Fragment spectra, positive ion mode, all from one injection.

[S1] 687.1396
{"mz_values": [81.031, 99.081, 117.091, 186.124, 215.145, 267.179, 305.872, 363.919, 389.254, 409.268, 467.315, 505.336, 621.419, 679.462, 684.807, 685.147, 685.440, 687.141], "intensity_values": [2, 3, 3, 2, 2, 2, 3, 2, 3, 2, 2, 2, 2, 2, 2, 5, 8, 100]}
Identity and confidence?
Small ions: 117.091 C6H13O2+, 99.081 C6H11O+. Retention 10.2 min.

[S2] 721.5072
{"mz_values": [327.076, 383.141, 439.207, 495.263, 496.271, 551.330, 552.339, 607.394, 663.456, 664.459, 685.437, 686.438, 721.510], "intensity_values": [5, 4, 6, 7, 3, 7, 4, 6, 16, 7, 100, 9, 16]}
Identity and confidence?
Tentative composition C44H70N2O4P+. This ion alone may not settle the call. Some main peaks are unassigned, so the spectrum may be mixed. Retention 10.3 min.

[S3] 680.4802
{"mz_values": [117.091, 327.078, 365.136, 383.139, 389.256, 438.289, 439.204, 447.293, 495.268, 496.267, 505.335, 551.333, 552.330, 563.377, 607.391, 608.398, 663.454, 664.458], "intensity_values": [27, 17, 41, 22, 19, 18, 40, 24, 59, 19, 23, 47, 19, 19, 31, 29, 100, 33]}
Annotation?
Likely Tris(2,4-di-tert-butylphenyl)phosphate, CC(C)(C)c1ccc(OP(=O)(Oc2ccc(C(C)(C)C)cc2C(C)(C)C)Oc2ccc(C(C)(C)C)cc2C(C)(C)C)c(C(C)(C)C)c1 (C42H63O4P, [M+NH4]+). Retention 10.3 min.

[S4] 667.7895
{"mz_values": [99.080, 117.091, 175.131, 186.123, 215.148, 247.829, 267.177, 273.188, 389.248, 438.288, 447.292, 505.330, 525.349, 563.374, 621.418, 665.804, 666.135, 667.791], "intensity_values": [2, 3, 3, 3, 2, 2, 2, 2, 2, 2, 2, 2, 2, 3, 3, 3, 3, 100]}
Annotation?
Likely inorganic or metal-containing ion. This scan alone may not settle the call. Retention 10.0 min.

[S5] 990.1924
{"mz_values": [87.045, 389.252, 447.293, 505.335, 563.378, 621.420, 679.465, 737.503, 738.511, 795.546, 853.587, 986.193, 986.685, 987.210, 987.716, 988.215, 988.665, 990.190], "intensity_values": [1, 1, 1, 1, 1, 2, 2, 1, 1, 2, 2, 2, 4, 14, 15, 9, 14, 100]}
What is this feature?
Small ions: 87.045 C4H7O2+. Retention 10.0 min.

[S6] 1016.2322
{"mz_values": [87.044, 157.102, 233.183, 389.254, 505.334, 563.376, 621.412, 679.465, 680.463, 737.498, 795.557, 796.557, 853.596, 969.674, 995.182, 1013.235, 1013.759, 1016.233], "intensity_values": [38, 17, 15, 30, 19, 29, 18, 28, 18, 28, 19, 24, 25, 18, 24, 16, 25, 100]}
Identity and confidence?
Small ions: 157.102 C12H13+, 87.044 C4H7O2+. Retention 10.2 min.

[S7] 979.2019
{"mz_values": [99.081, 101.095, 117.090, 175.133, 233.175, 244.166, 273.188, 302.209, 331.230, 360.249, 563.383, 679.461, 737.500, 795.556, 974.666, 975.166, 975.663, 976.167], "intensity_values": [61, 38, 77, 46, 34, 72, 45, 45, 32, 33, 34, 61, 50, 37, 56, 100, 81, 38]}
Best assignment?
Small ions: 99.081 C6H11O+. Retention 10.0 min.

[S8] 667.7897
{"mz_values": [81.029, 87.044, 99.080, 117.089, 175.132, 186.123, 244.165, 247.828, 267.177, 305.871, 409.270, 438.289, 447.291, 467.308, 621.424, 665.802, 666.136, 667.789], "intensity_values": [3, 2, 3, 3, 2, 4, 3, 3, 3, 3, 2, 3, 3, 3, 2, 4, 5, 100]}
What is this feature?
Likely inorganic or metal-containing ion. This scan alone may not settle the call. Retention 10.0 min.

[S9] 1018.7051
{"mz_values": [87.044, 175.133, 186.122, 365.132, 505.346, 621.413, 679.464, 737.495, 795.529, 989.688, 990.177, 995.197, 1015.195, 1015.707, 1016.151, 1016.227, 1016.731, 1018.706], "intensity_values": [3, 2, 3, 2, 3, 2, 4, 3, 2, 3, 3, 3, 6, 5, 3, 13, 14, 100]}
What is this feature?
Small ions: 87.044 C4H7O2+. Retention 10.2 min.

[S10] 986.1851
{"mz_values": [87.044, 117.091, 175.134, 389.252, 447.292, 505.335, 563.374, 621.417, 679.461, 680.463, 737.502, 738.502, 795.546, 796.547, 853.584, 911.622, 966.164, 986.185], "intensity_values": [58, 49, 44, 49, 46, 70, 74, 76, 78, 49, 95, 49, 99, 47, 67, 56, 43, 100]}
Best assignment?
Small ions: 117.091 C6H13O2+, 87.044 C4H7O2+. Retention 10.0 min.

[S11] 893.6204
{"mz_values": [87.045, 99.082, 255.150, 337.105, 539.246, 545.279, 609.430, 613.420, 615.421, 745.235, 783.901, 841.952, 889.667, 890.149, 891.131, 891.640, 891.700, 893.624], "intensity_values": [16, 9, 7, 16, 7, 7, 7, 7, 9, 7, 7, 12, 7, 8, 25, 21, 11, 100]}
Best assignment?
Small ions: 87.045 C4H7O2+. Retention 10.1 min.

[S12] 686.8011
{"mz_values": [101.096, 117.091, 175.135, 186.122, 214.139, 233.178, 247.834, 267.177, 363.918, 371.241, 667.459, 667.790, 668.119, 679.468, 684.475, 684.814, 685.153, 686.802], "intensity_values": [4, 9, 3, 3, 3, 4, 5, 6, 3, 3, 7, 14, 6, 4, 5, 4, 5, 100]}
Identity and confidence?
Small ions: 117.091 C6H13O2+, 101.096 C6H13O+. Retention 10.1 min.

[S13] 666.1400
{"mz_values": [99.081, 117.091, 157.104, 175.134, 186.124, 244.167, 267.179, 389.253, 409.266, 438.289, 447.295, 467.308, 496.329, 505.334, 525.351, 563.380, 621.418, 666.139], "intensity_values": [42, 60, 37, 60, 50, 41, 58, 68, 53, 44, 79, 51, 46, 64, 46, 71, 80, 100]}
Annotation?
Likely inorganic or metal-containing ion. This scan alone may not settle the call. Retention 10.0 min.

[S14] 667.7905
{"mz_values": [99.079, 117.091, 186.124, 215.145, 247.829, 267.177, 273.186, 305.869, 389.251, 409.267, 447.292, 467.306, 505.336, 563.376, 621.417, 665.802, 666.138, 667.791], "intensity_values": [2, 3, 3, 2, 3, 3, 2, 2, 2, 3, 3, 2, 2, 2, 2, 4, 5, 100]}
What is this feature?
Likely inorganic or metal-containing ion. This scan alone may not settle the call. Retention 10.0 min.

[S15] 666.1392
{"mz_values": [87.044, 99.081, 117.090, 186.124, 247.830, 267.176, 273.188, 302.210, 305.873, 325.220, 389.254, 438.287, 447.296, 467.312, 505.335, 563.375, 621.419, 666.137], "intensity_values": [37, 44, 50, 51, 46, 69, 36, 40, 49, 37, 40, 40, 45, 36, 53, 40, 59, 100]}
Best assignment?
Likely inorganic or metal-containing ion. This scan alone may not settle the call. Retention 10.0 min.

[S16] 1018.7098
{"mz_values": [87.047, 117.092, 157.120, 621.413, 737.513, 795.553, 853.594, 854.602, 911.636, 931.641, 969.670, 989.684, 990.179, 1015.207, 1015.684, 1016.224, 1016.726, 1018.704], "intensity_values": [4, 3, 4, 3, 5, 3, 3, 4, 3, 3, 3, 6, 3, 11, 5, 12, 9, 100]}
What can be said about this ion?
Not annotated. Retention 10.2 min.

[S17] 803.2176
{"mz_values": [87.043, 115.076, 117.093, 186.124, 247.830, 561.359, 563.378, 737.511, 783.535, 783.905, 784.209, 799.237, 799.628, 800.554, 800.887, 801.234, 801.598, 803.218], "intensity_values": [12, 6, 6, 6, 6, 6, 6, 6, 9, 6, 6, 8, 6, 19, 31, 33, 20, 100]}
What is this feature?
Small ions: 115.076 C6H11O2+, 87.043 C4H7O2+. Retention 10.2 min.

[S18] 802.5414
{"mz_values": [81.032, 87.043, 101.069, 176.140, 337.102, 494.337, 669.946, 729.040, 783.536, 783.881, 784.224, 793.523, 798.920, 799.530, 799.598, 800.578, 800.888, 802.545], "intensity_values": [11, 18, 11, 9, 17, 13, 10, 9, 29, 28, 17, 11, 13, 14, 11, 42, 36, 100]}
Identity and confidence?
Unassigned. Retention 10.1 min.

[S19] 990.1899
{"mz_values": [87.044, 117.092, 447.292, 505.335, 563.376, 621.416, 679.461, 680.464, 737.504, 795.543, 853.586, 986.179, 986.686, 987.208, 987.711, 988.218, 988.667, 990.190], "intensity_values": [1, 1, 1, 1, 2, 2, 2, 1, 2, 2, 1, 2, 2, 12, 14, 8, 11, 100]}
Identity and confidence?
Small ions: 117.092 C6H13O2+, 87.044 C4H7O2+. Retention 10.1 min.

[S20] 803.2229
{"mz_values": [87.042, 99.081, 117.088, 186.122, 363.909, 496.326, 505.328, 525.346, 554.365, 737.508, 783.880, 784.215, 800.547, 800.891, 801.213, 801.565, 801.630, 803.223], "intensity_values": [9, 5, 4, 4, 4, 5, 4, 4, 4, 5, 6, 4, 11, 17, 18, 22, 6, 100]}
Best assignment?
Small ions: 99.081 C6H11O+. Retention 10.2 min.

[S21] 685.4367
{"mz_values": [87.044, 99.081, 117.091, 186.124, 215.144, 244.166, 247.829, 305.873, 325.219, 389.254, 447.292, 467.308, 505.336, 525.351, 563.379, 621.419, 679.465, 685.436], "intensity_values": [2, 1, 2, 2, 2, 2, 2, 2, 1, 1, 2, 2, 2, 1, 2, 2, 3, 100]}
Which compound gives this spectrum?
Tentative composition C42H63NaO4P+. This ion alone may not settle the call. Retention 10.3 min.

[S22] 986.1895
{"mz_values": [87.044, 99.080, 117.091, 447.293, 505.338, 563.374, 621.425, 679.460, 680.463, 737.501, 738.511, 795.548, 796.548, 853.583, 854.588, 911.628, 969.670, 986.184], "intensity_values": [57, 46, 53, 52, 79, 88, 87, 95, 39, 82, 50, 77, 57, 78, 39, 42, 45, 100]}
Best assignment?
Small ions: 117.091 C6H13O2+, 87.044 C4H7O2+. Retention 10.0 min.

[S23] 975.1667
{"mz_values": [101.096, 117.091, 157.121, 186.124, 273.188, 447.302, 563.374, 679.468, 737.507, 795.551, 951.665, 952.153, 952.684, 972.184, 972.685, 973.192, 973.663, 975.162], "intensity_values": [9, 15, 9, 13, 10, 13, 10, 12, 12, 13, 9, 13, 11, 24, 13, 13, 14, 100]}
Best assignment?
Small ions: 117.091 C6H13O2+. Retention 10.0 min.

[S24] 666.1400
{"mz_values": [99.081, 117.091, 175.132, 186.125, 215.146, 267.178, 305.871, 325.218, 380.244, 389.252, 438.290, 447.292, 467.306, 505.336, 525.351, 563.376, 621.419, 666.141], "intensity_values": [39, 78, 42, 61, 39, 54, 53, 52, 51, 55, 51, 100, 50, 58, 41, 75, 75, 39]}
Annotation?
Likely inorganic or metal-containing ion. This scan alone may not settle the call. Retention 10.0 min.

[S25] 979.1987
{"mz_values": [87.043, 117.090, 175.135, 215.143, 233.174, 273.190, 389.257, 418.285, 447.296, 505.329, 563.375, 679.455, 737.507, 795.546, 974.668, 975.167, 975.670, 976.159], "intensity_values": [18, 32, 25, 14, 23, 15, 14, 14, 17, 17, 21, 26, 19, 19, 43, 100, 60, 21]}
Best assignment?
Small ions: 87.043 C4H7O2+. Retention 10.0 min.

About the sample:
Species: Homo sapiens
Acquired on: maXis
Preparation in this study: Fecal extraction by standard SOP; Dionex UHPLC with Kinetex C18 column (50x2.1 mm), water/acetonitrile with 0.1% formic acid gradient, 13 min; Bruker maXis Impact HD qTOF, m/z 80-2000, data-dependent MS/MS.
This injection: material: feces
Study: Danone fermentation study
MassIVE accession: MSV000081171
